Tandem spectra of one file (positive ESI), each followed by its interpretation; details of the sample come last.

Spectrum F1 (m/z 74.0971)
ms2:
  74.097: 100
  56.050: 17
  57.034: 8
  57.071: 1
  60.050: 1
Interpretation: Tentative composition C4H12N+. Retention 6.0 min.

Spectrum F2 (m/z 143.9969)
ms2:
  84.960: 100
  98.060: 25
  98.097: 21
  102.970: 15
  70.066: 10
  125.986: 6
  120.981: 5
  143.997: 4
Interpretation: Probably not a sample metabolite as such: calcium adduct ion, CaC4H5N2Na+. This scan alone may not settle the call. Confidence 0.75. Retention 6.1 min.

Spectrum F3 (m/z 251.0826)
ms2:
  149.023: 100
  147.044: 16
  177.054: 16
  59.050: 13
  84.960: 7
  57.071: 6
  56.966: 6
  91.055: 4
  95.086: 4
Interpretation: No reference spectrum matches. Formula: undetermined. Fragments with one fitting formula: 59.050 C3H7O+, 57.071 C4H9+. Retention 6.1 min.

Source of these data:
Mass spectrometer: Q Exactive Plus
This injection: material: backyard soil; extract: methanol/dichloromethane/ethyl acetate/acetonitrile 1:1:1:1; state: NC; method: C18 reverse phase, positive mode, Q Exactive Plus; setting: city: Apex
Title: Universtiy of Oklahoma USA soils 2019
